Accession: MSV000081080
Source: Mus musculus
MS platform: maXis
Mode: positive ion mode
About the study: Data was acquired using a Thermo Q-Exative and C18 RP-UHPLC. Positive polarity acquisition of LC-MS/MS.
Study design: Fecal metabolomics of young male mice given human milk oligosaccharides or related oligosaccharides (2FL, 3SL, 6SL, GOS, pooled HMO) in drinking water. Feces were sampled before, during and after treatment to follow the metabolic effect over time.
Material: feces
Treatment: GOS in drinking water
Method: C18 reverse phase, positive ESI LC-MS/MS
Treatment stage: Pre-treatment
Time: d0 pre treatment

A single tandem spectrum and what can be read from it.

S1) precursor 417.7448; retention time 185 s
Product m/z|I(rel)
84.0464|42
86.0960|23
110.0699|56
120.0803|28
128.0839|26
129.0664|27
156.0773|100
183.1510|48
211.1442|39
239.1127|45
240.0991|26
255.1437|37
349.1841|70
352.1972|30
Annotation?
Fragments with one fitting formula: 120.0803 C8H10N+, 86.0960 C5H12N+. Commonly read as 120.0803 (phenylalanine immonium), 86.0960 (leucine or isoleucine immonium), though other structures fit.
